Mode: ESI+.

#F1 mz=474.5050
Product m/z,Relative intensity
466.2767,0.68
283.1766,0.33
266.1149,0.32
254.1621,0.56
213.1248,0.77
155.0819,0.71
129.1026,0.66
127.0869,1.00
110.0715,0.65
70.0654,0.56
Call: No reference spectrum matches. No formula scored well. Low-mass fragments fit 70.0654 C4H8N+. Observed at 2.5 min.

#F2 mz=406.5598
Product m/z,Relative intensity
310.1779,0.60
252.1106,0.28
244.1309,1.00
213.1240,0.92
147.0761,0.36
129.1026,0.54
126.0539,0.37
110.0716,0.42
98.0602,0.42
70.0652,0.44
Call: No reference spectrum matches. No formula scored well. Low-mass fragments fit 147.0761 C5H11N2O3+, 70.0652 C4H8N+. Observed at 1.9 min.

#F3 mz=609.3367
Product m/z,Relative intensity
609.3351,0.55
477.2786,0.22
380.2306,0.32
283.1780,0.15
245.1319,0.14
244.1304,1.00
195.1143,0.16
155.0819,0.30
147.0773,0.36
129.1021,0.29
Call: Ion C27H45N8O8+, likely [M+H]+ of C27H44N8O8; structure open. Confidence 0.80. Observed at 2.0 min.
Annotated peaks: 129.1021 = C6H13N2O+; 147.0773 = C5H11N2O3+; 155.0819 = C7H11N2O2+; 195.1143 = C10H15N2O2+; 477.2786 = C18H37N8O7+; 609.3351 = C27H45N8O8+ precursor

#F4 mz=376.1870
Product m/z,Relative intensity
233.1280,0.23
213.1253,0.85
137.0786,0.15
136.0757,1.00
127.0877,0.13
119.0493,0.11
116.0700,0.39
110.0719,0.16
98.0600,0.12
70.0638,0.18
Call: [M+H]+ of C19H25N3O5; probably Tyr-Pro-Pro, NC(Cc1ccc(O)cc1)C(=O)N1CCCC1C(=O)N1CCCC1C(=O)O or a near isomer. Class: Polypeptides. Confidence 0.71. Observed at 1.5 min.
Annotated peaks: 98.0600 = C5H8NO+; 110.0719 = C5H8N3+; 116.0700 = C5H10NO2+; 119.0493 = C8H7O+; 127.0877 = C6H11N2O+; 136.0757 = C8H10NO+; 213.1253 = C10H17N2O3+; 233.1280 = C13H17N2O2+
Ranked candidates for C19H25N3O5 [M+H]+: Tyr-Pro-Pro, NC(Cc1ccc(O)cc1)C(=O)N1CCCC1C(=O)N1CCCC1C(=O)O 71%; other 29%

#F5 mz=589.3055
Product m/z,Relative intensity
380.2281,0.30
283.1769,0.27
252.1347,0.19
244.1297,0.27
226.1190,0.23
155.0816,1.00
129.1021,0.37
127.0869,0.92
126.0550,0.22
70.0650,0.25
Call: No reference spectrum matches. No formula scored well. Low-mass fragments fit 70.0650 C4H8N+. Observed at 2.5 min.

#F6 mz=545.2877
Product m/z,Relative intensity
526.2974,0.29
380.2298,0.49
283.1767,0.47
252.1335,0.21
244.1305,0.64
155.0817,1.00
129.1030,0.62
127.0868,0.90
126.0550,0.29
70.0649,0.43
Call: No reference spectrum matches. No formula scored well. Low-mass fragments fit 70.0649 C4H8N+. Observed at 2.5 min.

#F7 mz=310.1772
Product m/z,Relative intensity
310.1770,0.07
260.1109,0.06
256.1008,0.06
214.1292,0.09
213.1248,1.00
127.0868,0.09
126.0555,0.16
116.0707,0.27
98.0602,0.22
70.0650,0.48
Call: Tentatively Pro-Pro-Pro, O=C(O)C1CCCN1C(=O)C1CCCN1C(=O)C1CCCN1 or a related isomer (C15H23N3O4, [M+H]+). Confidence 0.68. Observed at 1.1 min.
Annotated peaks: 70.0650 = C4H8N+; 98.0602 = C5H8NO+; 116.0707 = C5H10NO2+; 126.0555 = C6H8NO2+; 127.0868 = C6H11N2O+; 213.1248 = C10H17N2O3+ (loss of C5H7NO); 310.1770 = C15H24N3O4+ precursor
Ranked candidates for C15H23N3O4 [M+H]+: Pro-Pro-Pro, O=C(O)C1CCCN1C(=O)C1CCCN1C(=O)C1CCCN1 68%; other 32%

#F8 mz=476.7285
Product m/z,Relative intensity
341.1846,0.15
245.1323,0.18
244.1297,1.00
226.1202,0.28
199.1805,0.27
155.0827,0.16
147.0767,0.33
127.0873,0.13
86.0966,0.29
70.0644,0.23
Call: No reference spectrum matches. No formula scored well. Low-mass fragments fit 86.0966 C5H12N+, 70.0644 C4H8N+. Observed at 2.1 min.

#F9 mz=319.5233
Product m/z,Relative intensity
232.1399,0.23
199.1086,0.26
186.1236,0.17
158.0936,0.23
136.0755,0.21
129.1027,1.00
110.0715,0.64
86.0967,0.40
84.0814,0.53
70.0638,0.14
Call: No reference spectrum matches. No formula scored well. Low-mass fragments fit 86.0967 C5H12N+, 84.0814 C5H10N+. Observed at 2.3 min.

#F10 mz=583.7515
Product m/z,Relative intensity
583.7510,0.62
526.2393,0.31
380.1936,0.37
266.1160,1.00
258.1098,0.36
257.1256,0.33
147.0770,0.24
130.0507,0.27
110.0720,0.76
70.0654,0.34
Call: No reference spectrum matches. No formula scored well. Low-mass fragments fit 130.0507 C5H8NO3+, 70.0654 C4H8N+. Observed at 2.3 min.

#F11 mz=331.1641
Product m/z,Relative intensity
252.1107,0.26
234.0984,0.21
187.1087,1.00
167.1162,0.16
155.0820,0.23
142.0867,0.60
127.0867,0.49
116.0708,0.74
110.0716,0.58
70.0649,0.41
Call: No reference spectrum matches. No formula scored well. Low-mass fragments fit 116.0708 C5H10NO2+, 70.0649 C4H8N+. Observed at 1.1 min.

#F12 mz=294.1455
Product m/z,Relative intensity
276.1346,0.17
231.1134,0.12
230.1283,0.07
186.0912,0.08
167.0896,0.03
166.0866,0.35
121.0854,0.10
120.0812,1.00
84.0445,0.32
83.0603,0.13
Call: [M+H]+ of C14H19N3O4; probably Gln-Phe, NC(=O)CCC(N)C(=O)NC(Cc1ccccc1)C(=O)O or a near isomer. Class: Carboxylic acids and derivatives. Confidence 0.75. Observed at 1.2 min.
Annotated peaks: 83.0603 = C4H7N2+; 84.0445 = C4H6NO+; 120.0812 = C8H10N+; 166.0866 = C9H12NO2+; 186.0912 = C12H12NO+; 230.1283 = C13H16N3O+ (loss of CH2O2 + H2O); 231.1134 = C13H15N2O2+ (loss of CH5NO2); 276.1346 = C14H18N3O3+ (loss of H2O)
Ranked candidates for C14H19N3O4 [M+H]+: Gln-Phe, NC(=O)CCC(N)C(=O)NC(Cc1ccccc1)C(=O)O 75%; other 25%

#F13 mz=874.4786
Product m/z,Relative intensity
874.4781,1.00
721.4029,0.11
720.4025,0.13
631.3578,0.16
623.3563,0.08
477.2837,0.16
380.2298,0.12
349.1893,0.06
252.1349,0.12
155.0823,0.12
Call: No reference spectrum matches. No formula scored well. Observed at 1.6 min.

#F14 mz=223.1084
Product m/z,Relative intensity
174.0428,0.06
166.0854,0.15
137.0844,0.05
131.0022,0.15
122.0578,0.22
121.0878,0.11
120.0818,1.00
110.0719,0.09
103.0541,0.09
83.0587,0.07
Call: [M+H]+ of C11H14N2O3; probably Glycyl-phenylalanine, NCC(=O)NC(Cc1ccccc1)C(=O)O or a near isomer. Confidence 0.71. Observed at 1.2 min.
Annotated peaks: 103.0541 = C8H7+; 120.0818 = C8H10N+
Ranked candidates for C11H14N2O3 [M+H]+: Glycyl-phenylalanine, NCC(=O)NC(Cc1ccccc1)C(=O)O 71%; other 29%

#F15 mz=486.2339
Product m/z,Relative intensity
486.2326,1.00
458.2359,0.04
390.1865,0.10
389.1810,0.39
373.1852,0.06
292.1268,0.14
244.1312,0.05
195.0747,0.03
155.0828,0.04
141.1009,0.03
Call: [M+Na]+ of C22H33N5O6; probably NCC(=O)N1CCCC1C(=O)N1CCCC1C(=O)N1CCCC1C(=O)N1CCCC1C(=O)O or a near isomer. Class: Polypeptides. Confidence 0.74. Observed at 1.4 min.
Annotated peaks: 141.1009 = C5H14N2NaO+; 373.1852 = C17H26N4NaO4+; 458.2359 = C21H33N5NaO5+ (loss of CO); 486.2326 = C22H33N5NaO6+ precursor
Ranked candidates for C22H33N5O6 [M+Na]+: NCC(=O)N1CCCC1C(=O)N1CCCC1C(=O)N1CCCC1C(=O)N1CCCC1C(=O)O 74%; other 26%

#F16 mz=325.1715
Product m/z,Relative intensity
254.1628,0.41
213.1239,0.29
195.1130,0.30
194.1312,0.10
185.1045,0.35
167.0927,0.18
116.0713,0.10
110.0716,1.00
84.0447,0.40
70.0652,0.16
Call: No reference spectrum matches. No formula scored well. Low-mass fragments fit 116.0713 C5H10NO2+, 84.0447 C4H6NO+, 70.0652 C4H8N+. Observed at 1.2 min.

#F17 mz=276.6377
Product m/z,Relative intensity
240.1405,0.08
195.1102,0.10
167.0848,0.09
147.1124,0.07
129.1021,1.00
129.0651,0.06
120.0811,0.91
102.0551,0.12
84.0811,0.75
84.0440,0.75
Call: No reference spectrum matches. No formula scored well. Observed at 1.5 min.

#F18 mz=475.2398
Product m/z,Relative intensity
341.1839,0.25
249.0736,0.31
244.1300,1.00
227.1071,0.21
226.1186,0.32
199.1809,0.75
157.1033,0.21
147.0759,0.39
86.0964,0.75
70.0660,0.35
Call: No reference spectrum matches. No formula scored well. Low-mass fragments fit 147.0759 C5H11N2O3+, 86.0964 C5H12N+, 70.0660 C4H8N+. Observed at 2.2 min.

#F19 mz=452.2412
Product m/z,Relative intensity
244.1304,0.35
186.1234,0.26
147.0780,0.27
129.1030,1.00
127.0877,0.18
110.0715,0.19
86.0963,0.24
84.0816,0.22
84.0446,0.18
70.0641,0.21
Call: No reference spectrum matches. No formula scored well. Low-mass fragments fit 86.0963 C5H12N+, 84.0816 C5H10N+, 84.0446 C4H6NO+, 70.0641 C4H8N+. Observed at 2.3 min.

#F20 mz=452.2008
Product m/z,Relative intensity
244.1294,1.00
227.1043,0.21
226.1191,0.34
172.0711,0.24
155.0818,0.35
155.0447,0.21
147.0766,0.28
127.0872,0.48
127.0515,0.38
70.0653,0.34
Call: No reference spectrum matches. Ranked ion formulas (unconfirmed): C25H30N3O3S+, score 0.26. Low-mass fragments fit 172.0711 C6H10N3O3+, 70.0653 C4H8N+. Observed at 1.8 min.

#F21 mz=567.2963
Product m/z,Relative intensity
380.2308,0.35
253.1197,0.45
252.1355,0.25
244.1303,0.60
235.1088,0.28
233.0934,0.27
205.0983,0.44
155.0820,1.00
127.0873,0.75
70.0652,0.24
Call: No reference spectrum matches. No formula scored well. Low-mass fragments fit 70.0652 C4H8N+. Observed at 2.5 min.

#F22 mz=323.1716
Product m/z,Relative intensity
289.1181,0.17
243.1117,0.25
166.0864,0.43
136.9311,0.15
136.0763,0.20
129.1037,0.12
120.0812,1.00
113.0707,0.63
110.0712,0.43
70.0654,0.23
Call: Tentative composition C15H23N4O4+. Confidence 0.52. Observed at 1.5 min.
Annotated peaks: 70.0654 = C4H8N+; 110.0712 = C5H8N3+; 113.0707 = C5H9N2O+; 120.0812 = C8H10N+; 129.1037 = C6H13N2O+; 136.0763 = C8H10NO+; 166.0864 = C9H12NO2+; 243.1117 = C14H15N2O2+ (loss of CH8N2O2)

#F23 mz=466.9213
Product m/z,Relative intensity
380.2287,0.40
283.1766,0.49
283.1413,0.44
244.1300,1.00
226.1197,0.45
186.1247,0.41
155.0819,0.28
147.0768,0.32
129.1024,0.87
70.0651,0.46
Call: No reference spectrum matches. No formula scored well. Low-mass fragments fit 70.0651 C4H8N+. Observed at 2.4 min.

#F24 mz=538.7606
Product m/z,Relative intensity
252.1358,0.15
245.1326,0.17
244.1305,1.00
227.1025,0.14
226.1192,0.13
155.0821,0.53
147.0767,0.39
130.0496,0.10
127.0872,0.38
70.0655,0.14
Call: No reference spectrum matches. No formula scored well. Low-mass fragments fit 70.0655 C4H8N+. Observed at 1.3 min.

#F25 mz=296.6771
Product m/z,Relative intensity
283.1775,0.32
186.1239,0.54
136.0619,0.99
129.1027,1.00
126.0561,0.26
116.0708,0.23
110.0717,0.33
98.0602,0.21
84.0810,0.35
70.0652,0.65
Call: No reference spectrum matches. No formula scored well. Low-mass fragments fit 84.0810 C5H10N+, 70.0652 C4H8N+. Observed at 1.0 min.

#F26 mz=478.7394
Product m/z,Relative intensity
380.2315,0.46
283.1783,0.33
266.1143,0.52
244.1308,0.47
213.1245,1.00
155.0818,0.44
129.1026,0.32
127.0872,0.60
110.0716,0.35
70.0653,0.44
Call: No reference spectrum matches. No formula scored well. Low-mass fragments fit 70.0653 C4H8N+. Observed at 2.5 min.

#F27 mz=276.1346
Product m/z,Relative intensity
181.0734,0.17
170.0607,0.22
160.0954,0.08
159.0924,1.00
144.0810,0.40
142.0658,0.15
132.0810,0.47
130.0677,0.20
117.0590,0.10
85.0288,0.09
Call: Tentatively tryptophylalanine, CC(NC(=O)C(N)Cc1c[nH]c2ccccc12)C(=O)O or a related isomer (C14H17N3O3, [M+H]+). Confidence 0.66. Observed at 1.7 min.
Annotated peaks: 85.0288 = C4H5O2+; 132.0810 = C9H10N+; 142.0658 = C10H8N+; 144.0810 = C10H10N+; 159.0924 = C10H11N2+; 170.0607 = C11H8NO+
Ranked candidates for C14H17N3O3 [M+H]+: tryptophylalanine, CC(NC(=O)C(N)Cc1c[nH]c2ccccc12)C(=O)O 66%; other 34%

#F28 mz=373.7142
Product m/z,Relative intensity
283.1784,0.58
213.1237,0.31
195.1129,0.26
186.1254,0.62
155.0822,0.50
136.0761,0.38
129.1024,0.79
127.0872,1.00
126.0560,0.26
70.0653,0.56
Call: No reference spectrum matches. No formula scored well. Low-mass fragments fit 70.0653 C4H8N+. Observed at 2.2 min.

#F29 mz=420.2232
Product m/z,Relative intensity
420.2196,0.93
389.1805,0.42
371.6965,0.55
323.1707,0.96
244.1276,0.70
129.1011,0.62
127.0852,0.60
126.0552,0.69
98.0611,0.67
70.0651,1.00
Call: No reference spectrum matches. No formula scored well. Neutral losses: CH5N to 389.1805. Low-mass fragments fit 70.0651 C4H8N+. Observed at 1.2 min.

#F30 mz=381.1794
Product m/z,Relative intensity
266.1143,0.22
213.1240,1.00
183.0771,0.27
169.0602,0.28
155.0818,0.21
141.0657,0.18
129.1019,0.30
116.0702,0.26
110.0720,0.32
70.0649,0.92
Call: Tentative composition C17H25N4O6+. This scan alone may not settle the call. Confidence 0.69. Observed at 2.4 min.
Annotated peaks: 70.0649 = C4H8N+; 110.0720 = C5H8N3+; 116.0702 = C5H10NO2+; 129.1019 = C6H13N2O+; 141.0657 = C6H9N2O2+; 155.0818 = C7H11N2O2+; 169.0602 = C7H9N2O3+; 183.0771 = C8H11N2O3+; 213.1240 = C10H17N2O3+; 266.1143 = C12H16N3O4+
Ranked candidates for C17H24N4O6 [M+H]+: O=C1CCC(C(=O)NCC(=O)N2CCCC2C(=O)N2CCCC2C(=O)O)N1 (in silico) 12%; other 88%

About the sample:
Species: Homo sapiens
Mass spectrometer: maXis
Preparation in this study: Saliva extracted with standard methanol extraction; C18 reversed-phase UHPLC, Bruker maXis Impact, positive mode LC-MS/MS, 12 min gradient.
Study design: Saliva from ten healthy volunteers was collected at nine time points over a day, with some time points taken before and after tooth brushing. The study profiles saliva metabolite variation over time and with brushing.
Run details: treatment: before tooth brushing; method: Vials; extract: methanol; time: time point 1; material: saliva
Study: SEED - Saliva Metabolomics
